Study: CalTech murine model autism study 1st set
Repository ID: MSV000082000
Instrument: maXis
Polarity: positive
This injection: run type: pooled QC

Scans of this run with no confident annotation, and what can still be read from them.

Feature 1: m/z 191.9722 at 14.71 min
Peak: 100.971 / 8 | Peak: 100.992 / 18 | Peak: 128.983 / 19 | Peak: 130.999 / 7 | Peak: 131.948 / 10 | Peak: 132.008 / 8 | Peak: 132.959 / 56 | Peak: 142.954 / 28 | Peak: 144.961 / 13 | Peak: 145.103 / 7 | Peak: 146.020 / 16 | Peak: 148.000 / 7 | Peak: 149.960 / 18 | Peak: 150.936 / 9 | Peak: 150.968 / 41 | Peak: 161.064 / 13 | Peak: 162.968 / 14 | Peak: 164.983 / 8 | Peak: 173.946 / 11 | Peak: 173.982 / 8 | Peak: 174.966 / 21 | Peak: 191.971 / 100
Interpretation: Best ion formula, uncertain: C5H4Cl2N3O+. A better scan would help confirm this. Some main peaks are unassigned, so the spectrum may be mixed.

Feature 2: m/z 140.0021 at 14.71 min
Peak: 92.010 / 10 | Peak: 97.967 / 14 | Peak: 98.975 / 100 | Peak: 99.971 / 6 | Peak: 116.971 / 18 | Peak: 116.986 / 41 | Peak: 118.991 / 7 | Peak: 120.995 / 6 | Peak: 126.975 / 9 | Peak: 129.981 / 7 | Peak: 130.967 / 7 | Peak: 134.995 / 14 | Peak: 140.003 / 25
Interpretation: Likely inorganic or metal-containing ion.

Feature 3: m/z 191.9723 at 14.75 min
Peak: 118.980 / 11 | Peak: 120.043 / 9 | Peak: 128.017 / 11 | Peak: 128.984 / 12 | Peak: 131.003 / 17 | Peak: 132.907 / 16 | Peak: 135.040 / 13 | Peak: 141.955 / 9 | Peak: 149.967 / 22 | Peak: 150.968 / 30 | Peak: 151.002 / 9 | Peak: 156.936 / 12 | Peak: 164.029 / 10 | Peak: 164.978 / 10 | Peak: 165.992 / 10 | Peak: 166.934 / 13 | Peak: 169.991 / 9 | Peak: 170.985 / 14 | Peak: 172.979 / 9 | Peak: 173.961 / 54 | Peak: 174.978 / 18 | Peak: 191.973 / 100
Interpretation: Best ion formula, uncertain: C5H4Cl2N3O+.

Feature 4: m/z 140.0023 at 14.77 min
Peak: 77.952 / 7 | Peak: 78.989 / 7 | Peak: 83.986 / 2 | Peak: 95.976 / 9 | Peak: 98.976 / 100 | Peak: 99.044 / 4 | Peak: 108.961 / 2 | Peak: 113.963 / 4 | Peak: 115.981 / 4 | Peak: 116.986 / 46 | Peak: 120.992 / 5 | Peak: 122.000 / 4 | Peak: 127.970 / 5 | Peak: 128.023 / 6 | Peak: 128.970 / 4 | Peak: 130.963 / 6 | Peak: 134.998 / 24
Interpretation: Reads as calcium adduct ion (CaC4H6NO2+).

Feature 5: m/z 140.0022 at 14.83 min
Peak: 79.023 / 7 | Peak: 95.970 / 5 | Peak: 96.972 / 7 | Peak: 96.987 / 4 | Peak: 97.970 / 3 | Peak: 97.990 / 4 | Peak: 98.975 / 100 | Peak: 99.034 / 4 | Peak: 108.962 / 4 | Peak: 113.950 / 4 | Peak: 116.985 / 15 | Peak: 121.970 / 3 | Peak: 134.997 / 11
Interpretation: Likely inorganic or metal-containing ion.

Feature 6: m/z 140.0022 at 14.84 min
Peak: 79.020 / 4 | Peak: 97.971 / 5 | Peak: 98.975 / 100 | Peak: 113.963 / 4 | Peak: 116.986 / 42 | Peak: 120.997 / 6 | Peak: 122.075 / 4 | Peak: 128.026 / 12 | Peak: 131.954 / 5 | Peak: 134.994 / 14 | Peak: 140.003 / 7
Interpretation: Likely inorganic or metal-containing ion.

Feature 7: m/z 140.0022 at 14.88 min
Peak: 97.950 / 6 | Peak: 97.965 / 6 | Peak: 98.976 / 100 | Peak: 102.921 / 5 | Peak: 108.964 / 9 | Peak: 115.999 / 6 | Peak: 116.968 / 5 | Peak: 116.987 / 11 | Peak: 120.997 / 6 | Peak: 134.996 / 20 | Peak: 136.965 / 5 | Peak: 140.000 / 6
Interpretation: Reads as calcium adduct ion (CaC4H6NO2+).

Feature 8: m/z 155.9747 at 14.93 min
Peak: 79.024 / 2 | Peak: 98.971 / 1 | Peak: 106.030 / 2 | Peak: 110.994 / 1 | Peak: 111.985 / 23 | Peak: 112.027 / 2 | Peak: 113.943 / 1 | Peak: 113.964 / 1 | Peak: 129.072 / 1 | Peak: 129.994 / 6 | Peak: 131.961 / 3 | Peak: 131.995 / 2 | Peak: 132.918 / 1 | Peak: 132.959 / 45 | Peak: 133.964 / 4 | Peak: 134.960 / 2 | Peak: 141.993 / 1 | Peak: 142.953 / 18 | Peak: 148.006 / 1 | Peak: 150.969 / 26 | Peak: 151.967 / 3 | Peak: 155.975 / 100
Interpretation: Likely inorganic or metal-containing ion.

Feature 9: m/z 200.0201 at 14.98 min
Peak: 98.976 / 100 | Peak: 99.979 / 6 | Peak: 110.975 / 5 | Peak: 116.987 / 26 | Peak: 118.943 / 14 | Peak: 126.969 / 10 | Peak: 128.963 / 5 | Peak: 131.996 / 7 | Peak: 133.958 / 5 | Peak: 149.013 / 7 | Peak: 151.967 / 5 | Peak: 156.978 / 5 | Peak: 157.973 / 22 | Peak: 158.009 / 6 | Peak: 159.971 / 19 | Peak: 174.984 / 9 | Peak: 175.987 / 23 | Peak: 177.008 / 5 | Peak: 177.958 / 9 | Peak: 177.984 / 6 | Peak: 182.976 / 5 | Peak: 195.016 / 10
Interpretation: Likely inorganic or metal-containing ion. A better scan would help confirm this.
